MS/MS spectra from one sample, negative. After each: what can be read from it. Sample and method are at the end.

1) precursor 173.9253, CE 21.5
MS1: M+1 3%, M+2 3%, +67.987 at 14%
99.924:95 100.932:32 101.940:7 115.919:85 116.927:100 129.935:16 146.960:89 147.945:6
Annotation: Reads as inorganic or metal-containing ion. (p = 0.80). Observed at 335 s.

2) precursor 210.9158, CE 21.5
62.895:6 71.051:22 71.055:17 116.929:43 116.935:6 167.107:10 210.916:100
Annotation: Reads as inorganic or metal-containing ion. This scan alone may not settle the call. (p = 0.78). Observed at 336 s.

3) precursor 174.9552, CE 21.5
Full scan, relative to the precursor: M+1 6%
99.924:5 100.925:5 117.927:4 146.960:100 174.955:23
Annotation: Reads as inorganic or metal-containing ion. (p = 0.80). Observed at 336 s.

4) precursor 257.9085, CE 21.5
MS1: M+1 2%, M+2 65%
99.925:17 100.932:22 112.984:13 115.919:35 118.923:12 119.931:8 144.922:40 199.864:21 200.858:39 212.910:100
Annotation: Reads as inorganic or metal-containing ion. (p = 0.80). Observed at 336 s.

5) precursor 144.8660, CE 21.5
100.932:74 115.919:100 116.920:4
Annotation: Reads as inorganic or metal-containing ion. (p = 0.80) The spectrum may be mixed. Observed at 336 s.

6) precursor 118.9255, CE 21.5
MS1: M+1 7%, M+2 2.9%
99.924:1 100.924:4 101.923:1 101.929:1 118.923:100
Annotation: Reads as inorganic or metal-containing ion. (p = 0.80). Observed at 337 s.

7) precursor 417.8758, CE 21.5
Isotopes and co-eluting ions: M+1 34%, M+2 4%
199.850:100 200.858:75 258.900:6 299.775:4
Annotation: Reads as inorganic or metal-containing ion. (p = 0.80). Observed at 337 s.

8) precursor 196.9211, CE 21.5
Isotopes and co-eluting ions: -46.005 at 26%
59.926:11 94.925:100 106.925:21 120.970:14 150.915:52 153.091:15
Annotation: Reads as inorganic or metal-containing ion. This scan alone may not settle the call. (p = 0.78). Observed at 337 s.

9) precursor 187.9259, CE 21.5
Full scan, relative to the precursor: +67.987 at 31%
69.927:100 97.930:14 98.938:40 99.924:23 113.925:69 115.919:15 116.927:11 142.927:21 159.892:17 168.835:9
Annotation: Reads as inorganic or metal-containing ion. (p = 0.80). Observed at 337 s.

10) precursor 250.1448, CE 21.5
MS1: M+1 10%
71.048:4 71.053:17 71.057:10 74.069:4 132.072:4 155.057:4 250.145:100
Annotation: Reads as inorganic or metal-containing ion. This scan alone may not settle the call. (p = 0.78). Observed at 338 s.

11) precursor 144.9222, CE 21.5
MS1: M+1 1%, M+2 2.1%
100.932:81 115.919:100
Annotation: Reads as inorganic or metal-containing ion. (p = 0.80). Observed at 338 s.

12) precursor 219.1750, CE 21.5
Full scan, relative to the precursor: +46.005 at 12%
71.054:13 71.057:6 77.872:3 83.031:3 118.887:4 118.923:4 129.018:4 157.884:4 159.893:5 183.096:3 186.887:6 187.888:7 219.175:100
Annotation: Reads as inorganic or metal-containing ion. This scan alone may not settle the call. (p = 0.78). Observed at 338 s.

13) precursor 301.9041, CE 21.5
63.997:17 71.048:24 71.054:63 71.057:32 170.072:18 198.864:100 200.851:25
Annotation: Reads as inorganic or metal-containing ion. This scan alone may not settle the call. (p = 0.78). Observed at 339 s.

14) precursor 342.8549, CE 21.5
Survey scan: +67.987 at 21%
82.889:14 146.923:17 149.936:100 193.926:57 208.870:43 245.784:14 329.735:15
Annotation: Reads as inorganic or metal-containing ion. This scan alone may not settle the call. (p = 0.78). Observed at 339 s.

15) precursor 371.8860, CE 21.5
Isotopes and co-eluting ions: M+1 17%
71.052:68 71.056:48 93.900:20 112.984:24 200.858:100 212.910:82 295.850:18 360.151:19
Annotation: Reads as inorganic or metal-containing ion. (p = 0.80). Observed at 339 s.

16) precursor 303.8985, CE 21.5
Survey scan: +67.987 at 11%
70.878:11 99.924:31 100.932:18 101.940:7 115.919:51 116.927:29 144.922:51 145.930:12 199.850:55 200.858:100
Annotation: Reads as inorganic or metal-containing ion. (p = 0.80). Observed at 340 s.

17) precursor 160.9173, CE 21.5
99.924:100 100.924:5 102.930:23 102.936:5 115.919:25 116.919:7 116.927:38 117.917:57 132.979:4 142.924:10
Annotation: Reads as inorganic or metal-containing ion. (p = 0.80) The spectrum may be mixed. Observed at 340 s.

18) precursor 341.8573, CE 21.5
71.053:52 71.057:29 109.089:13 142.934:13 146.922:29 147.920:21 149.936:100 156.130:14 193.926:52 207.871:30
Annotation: Reads as inorganic or metal-containing ion. (p = 0.80). Observed at 340 s.

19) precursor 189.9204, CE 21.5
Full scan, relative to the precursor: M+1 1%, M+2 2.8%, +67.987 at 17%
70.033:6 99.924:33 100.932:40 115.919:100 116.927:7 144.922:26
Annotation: Reads as inorganic or metal-containing ion. (p = 0.80). Observed at 340 s.

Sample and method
Source: Solanum lycopersicum
Acquired on: Thermo Q Exactive Plus Orbitrap
Preparation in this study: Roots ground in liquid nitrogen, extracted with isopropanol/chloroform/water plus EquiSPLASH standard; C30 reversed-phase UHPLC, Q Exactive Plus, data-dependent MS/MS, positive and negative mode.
Method: C30 reversed phase, negative mode
Treatment: control (no waterlogging)
Material: roots
Extract: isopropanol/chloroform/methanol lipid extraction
Strain: Moneymaker
Study: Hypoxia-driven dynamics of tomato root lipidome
